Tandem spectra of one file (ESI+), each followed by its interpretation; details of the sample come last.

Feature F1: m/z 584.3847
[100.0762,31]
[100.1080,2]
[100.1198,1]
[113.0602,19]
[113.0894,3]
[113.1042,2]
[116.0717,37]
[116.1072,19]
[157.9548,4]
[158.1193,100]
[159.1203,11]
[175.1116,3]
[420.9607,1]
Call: By mass alone: 113.0602 C6H9O2+, 100.0762 C5H10NO+. Formula: undetermined. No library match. Retention 157 s.

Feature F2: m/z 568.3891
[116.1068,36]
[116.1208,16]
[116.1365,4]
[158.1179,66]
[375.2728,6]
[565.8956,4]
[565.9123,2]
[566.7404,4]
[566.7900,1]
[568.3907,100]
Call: By mass alone: 158.1179 C8H16NO2+. Formula candidates: C31H54NO8+ 0.10. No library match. Retention 159 s.

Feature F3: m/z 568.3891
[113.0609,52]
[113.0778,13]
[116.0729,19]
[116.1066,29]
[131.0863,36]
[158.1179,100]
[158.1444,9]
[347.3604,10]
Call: By mass alone: 158.1179 C8H16NO2+, 131.0863 C10H11+. Formula: undetermined. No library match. Retention 160 s.

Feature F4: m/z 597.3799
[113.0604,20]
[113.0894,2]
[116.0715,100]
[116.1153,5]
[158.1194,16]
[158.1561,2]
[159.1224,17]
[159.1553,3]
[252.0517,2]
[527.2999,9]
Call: By mass alone: 116.0715 C5H10NO2+, 113.0604 C6H9O2+. Formula: undetermined. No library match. Retention 164 s.

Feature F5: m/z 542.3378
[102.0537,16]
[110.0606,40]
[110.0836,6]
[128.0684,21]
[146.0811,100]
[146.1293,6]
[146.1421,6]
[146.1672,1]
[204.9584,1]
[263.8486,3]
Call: By mass alone: 146.1293 C6H16N3O+, 146.0811 C6H12NO3+, 110.0606 C6H8NO+, 102.0537 C4H8NO2+. Formula: undetermined. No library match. Retention 166 s.

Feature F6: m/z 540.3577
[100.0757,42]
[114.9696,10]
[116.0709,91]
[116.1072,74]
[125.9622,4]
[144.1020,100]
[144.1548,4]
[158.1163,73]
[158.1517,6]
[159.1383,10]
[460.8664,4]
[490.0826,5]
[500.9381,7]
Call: By mass alone: 159.1383 C9H19O2+, 116.0709 C5H10NO2+. Formula candidates: C26H56NO6P2+ 0.32. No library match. Retention 173 s.

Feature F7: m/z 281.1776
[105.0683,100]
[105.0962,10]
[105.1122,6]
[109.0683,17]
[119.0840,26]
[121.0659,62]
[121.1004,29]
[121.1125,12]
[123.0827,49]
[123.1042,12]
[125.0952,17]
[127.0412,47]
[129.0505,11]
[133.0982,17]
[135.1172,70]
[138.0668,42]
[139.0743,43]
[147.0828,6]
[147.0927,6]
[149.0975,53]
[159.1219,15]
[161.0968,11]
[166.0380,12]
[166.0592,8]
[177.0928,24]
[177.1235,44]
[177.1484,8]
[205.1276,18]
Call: Precursor loses C6H10O4 to 135.1172. By mass alone: 135.1172 C10H15+, 105.1122 C3H13N4+. Formula: undetermined. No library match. Retention 176 s.

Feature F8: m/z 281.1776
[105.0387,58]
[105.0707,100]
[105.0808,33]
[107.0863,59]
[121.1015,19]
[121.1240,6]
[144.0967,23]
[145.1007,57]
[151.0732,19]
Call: By mass alone: 145.1007 C11H13+, 121.1015 C9H13+, 107.0863 C8H11+, 105.0707 C8H9+. Formula: undetermined. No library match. Retention 177 s.

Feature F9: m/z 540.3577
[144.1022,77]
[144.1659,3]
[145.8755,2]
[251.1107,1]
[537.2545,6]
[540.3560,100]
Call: By mass alone: 144.1022 C7H14NO2+. Formula candidates: C26H56NO6P2+ 0.11. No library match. Retention 177 s.

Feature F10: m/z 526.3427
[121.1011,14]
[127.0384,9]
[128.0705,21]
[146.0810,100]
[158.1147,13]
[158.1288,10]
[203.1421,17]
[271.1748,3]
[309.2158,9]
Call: By mass alone: 146.0810 C6H12NO3+, 121.1011 C9H13+. Formula: undetermined. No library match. Retention 182 s.

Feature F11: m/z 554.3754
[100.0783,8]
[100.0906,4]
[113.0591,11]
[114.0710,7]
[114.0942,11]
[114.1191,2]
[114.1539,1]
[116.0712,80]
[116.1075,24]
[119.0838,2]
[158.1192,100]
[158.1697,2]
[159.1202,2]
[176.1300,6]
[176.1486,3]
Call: By mass alone: 116.1075 C6H14NO+, 116.0712 C5H10NO2+. Formula: undetermined. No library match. Retention 183 s.

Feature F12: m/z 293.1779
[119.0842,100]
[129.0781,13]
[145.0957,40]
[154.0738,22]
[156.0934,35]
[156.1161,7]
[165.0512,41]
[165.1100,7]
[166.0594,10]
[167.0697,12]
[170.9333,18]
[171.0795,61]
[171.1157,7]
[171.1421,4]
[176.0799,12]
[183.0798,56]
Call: Tentative composition C17H25O4+. A better scan would help confirm this. Much of the strong signal is not assigned to this ion. Retention 186 s.

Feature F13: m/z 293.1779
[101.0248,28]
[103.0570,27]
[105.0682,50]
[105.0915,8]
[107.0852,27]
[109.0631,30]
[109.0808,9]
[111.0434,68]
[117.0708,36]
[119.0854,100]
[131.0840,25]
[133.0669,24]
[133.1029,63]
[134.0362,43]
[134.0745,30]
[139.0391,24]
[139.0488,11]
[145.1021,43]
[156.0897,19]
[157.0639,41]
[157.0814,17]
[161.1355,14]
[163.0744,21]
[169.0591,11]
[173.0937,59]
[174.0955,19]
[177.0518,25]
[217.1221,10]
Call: Tentative composition C17H25O4+. A better scan would help confirm this. Retention 191 s.

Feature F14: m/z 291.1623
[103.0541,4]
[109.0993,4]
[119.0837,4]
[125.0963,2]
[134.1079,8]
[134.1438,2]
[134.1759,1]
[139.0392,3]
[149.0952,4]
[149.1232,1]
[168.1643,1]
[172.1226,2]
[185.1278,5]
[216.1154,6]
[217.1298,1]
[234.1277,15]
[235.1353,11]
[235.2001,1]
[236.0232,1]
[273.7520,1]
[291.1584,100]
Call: Tentative composition C17H23O4+. A better scan would help confirm this. Retention 197 s.

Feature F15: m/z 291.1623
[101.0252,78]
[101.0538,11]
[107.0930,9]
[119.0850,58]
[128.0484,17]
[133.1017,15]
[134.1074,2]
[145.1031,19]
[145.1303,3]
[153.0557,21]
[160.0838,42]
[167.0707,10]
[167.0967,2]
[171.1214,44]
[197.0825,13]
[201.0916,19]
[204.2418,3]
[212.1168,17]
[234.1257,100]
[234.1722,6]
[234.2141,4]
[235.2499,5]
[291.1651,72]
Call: Precursor loses C6H10O4 to 145.1031. By mass alone: 133.1017 C10H13+, 119.0850 C9H11+. Formula candidates: C18H19N4+ 0.17. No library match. Retention 199 s.

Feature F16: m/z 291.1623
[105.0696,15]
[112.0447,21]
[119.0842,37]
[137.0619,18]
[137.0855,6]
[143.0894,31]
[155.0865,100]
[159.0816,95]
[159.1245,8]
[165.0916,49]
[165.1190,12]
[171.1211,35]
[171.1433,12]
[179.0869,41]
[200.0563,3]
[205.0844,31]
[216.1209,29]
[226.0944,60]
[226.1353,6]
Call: Tentative composition C17H23O4+. A better scan would help confirm this. Retention 199 s.

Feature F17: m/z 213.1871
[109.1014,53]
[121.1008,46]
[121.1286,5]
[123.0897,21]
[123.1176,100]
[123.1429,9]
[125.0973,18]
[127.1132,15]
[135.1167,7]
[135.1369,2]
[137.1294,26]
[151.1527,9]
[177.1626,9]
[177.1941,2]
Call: Tentative composition C13H25O2+. A better scan would help confirm this. Retention 202 s.
Fragment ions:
  177.1626: C13H21+ loss of 2 H2O
  135.1167: C10H15+ loss of C3H10O2
  123.1176: C9H15+ loss of C4H10O2
  109.1014: C8H13+ loss of C5H12O2
Structure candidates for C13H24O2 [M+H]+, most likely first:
  delta-Tridecalactone, CCCCCCCCC1CCCC(=O)O1 0.18
  10-Methyldodecan-4-olide, CCC(C)CCCCCC1CCC(=O)O1 0.04
  other 0.78

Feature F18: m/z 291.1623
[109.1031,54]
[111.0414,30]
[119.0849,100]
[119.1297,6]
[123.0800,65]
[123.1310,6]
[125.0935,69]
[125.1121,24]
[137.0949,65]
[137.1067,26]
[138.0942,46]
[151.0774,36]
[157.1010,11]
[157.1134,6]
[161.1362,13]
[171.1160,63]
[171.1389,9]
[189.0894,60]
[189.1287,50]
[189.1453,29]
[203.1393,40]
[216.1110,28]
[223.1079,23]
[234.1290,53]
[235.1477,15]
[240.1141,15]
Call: Tentative composition C17H23O4+. A better scan would help confirm this. Much of the strong signal is not assigned to this ion. Retention 203 s.

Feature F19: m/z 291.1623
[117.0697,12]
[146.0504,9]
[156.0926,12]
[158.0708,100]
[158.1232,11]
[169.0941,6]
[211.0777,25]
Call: Tentative composition C17H23O4+. A better scan would help confirm this. Much of the strong signal is not assigned to this ion. Retention 203 s.

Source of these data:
Organism: Salinispora mooreana
Instrument: 6520 Quadrupole Time-of-Flight LC/MS
Medium: A1 medium
Extract: ethyl acetate
Setting: isolation site: Palau
Strain: CNS_237
Time: day 12
Data set: Salinispora chemotyping project
Tags: salinispora
